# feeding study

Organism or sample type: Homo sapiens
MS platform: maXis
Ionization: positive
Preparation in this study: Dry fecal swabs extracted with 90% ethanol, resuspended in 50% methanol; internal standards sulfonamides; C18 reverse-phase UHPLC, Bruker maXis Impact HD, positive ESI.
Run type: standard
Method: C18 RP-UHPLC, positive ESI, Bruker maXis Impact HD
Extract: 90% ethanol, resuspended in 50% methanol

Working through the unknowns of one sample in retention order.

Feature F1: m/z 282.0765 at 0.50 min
182.061	28	C12H8NO+
183.063	3
210.055	37	C13H8NO2+ loss of C3H4O2
210.091	27	C14H12NO+ loss of C2O3
211.059	4
211.095	4
238.087	100	C15H12NO2+ loss of CO2
239.091	18
282.076	13	C16H12NO4+ precursor
Result: Likely formula C16H11NO4 ([M+H]+, ion C16H12NO4+). Confidence 0.81.

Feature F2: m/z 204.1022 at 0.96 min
148.076	10	C9H10NO+ loss of C3H4O
163.035	5
174.090	5	C11H12NO+ loss of CH2O
176.107	100	C11H14NO+ loss of CO
177.110	11
204.103	18	C12H14NO2+ precursor
Result: Best ion formula, uncertain: C12H14NO2+. Confidence 0.50.
Structure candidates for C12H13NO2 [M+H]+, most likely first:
  1-ethyl-5-hydroxy-2-methylindole-3-carbaldehyde, CCn1c(C)c(C=O)c2cc(O)ccc21, p=0.30
  none of these, p=0.70

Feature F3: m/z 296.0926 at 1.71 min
67.056	2	C5H7+
168.080	7	C12H10N+
171.036	2
180.079	5	C13H10N+
181.082	3
200.070	2	C12H10NO2+ loss of C5H4O2
236.070	32	C15H10NO2+ loss of C2H4O2
237.075	7
240.066	3	C14H10NO3+ loss of C3H4O
268.062	18	C15H10NO4+ loss of C2H4
269.056	2
296.092	100	C17H14NO4+ precursor
Result: Best ion formula, uncertain: C17H14NO4+. Confidence 0.70.

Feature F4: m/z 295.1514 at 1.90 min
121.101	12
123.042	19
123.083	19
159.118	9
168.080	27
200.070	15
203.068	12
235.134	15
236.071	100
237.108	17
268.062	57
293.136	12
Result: Best ion formula, uncertain: C16H23O5+. This spectrum alone may not be enough to confirm it. Much of the strong signal is not assigned to this ion.

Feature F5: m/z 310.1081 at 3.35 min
182.061	6	C12H8NO+
210.055	19	C13H8NO2+
210.092	14	C14H12NO+
238.087	100	C15H12NO2+ loss of C3H4O2
239.090	16
282.077	25	C16H12NO4+ loss of C2H4
283.081	4
310.108	39	C18H16NO4+ precursor
Result: Best ion formula, uncertain: C18H16NO4+. Confidence 0.58.

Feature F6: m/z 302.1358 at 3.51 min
109.066	10	C7H9O+
133.100	4	C10H13+
139.007	4
139.076	5	C8H11O2+
153.057	4
157.020	9
169.082	5
179.105	5
210.054	13
238.086	100	C15H12NO2+ loss of C2H8O2
239.087	12
270.113	22	C16H16NO3+ loss of CH4O
271.114	6
Result: Best ion formula, uncertain: C17H20NO4+. Confidence 0.51.

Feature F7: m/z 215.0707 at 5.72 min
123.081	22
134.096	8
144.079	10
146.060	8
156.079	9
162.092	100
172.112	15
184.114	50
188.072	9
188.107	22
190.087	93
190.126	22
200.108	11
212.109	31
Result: Likely calcium adduct ion: CaC8H14N3Na+. Confidence 0.51.

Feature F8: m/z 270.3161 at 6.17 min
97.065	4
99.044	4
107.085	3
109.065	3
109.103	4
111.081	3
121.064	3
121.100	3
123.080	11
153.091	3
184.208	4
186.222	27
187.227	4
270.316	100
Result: The ion is C18H40N+.

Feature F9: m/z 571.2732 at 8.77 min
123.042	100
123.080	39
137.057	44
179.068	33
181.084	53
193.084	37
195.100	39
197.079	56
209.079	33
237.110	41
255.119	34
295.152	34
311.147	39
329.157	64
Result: Formula candidates: C26H44NaO12+, score 0.09. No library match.

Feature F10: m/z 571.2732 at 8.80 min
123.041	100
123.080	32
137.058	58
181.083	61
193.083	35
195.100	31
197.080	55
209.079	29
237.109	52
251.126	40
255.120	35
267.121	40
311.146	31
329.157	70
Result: Formula candidates: C26H44NaO12+, score 0.12. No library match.

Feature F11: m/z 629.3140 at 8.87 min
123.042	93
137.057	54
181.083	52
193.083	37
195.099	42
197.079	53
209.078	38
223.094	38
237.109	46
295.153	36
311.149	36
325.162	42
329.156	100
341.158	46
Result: Formula candidates: C29H50NaO13+, score 0.10. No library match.

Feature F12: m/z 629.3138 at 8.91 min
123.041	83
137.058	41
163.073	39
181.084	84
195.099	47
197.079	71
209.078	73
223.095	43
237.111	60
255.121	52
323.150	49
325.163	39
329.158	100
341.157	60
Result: Formula candidates: C29H50NaO13+, score 0.11. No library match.

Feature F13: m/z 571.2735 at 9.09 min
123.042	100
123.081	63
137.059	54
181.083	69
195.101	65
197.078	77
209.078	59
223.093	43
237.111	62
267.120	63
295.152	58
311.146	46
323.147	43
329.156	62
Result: Formula candidates: C26H44NaO12+, score 0.11. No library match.

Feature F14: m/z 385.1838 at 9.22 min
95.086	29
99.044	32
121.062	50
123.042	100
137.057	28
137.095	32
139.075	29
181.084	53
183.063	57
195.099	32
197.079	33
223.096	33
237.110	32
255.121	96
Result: No formula scored well. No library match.

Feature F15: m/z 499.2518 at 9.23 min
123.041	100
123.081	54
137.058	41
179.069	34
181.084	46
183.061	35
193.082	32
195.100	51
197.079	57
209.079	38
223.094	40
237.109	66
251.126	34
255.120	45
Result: Formula candidates: C23H40NaO10+, score 0.11. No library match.

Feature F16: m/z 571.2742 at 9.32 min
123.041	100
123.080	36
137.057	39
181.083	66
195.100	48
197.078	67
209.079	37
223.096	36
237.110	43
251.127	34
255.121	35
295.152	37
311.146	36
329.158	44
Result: Formula candidates: C26H44NaO12+, score 0.08. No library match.

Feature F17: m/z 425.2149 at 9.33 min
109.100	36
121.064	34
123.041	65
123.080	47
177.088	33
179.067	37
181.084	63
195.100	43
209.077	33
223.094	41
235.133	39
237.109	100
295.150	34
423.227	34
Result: Likely formula C20H34O8 ([M+Na]+, ion C20H34NaO8+). A better scan would help confirm this. Confidence 0.75.

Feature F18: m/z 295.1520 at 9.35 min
81.071	14	C6H9+
95.085	24	C7H11+
97.065	16	C6H9O+
123.041	21
123.081	35
137.094	22
179.068	97
181.086	15
195.100	32
235.094	16
235.131	16
237.109	100
293.135	29
295.150	29
Result: Best ion formula, uncertain: C16H23O5+. This spectrum alone may not be enough to confirm it. Confidence 0.62.

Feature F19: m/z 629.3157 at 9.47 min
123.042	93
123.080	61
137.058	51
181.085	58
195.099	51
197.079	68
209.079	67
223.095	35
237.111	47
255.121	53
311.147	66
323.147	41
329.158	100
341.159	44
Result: Formula candidates: C29H50NaO13+, score 0.11. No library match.

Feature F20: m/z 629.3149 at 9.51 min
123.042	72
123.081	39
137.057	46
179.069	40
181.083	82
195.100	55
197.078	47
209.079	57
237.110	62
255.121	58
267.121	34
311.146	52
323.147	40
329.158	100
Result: Formula candidates: C29H50NaO13+, score 0.10. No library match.

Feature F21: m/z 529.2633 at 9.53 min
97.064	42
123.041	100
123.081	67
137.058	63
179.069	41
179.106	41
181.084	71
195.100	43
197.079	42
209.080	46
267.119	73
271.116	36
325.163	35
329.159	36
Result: Formula candidates: C24H42NaO11+, score 0.10. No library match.

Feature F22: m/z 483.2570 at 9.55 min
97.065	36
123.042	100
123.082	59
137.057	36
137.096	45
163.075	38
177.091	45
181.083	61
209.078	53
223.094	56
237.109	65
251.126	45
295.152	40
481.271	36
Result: Formula candidates: C23H40NaO9+, score 0.11. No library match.

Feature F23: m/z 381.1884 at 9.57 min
95.086	35	C7H11+
109.100	37
121.102	29
123.042	48
123.080	44
137.059	35
137.097	53
179.105	43
181.084	28
193.084	39
209.080	100
223.097	47
237.110	40
381.185	57	C18H30NaO7+ precursor
Result: Likely formula C18H30O7 ([M+Na]+, ion C18H30NaO7+). A better scan would help confirm this. Confidence 0.86.

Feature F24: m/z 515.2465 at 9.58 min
123.041	100
123.080	55
137.058	48
139.075	46	C8H11O2+
179.069	40
181.083	86
193.083	52
195.099	44
197.078	66
209.079	54
237.111	56
251.127	42
255.120	62
267.122	35
Result: Best ion formula, uncertain: C21H35N6O9+. This spectrum alone may not be enough to confirm it. Confidence 0.58.

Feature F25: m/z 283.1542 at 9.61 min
93.070	17	C7H9+
95.086	17	C7H11+
97.065	34	C6H9O+
109.065	18	C7H9O+
109.102	33	C8H13+
121.102	23
123.080	100
123.117	17	C9H15+
133.101	24	C10H13+
135.081	18	C9H11O+
135.116	16	C10H15+
137.096	35
159.115	19	C12H15+
165.092	17	C10H13O2+
Result: Likely artemisinin, CC1CCC2C(C)C(=O)OC3OC4(C)CCC1C32OO4 (C15H22O5, [M+H]+). Confidence 0.71.
Structure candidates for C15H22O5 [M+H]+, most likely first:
  artemisinin, CC1CCC2C(C)C(=O)OC3OC4(C)CCC1C32OO4, p=0.71
  CC1CCC2CC(=O)OC3(C)OC4(C)CCC1C23OO4, p=0.05
  CC1CCC23OOC(C)(O2)C2OC3(C1)C(C)C(=O)C2C, p=0.04
  CC1COC2OC3(C)CCC4C(C)C(=O)CC1C24OO3, p=0.03
  none of these, p=0.17

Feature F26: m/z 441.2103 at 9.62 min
109.102	40	C8H13+
123.042	100
123.081	77
124.087	35
137.058	36
137.097	35
179.069	36
181.085	47
195.101	44
197.078	50
209.078	40
237.110	73
251.125	40	C12H20NaO4+
255.121	39
Result: Best ion formula, uncertain: C20H34NaO9+. A better scan would help confirm this. Confidence 0.76.

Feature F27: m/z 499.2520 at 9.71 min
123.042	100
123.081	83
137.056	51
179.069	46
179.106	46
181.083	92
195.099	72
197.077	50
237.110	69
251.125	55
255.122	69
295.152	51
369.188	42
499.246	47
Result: Formula candidates: C23H40NaO10+, score 0.12. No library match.

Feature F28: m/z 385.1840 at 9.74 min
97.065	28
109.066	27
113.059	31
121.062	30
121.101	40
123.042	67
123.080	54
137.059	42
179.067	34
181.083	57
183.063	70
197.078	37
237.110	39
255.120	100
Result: Formula candidates: C17H30NaO8+, score 0.14. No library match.

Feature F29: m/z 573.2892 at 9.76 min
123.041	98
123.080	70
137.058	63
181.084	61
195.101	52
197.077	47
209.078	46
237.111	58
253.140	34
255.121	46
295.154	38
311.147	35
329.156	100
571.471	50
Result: Formula candidates: C26H46NaO12+, score 0.09. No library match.
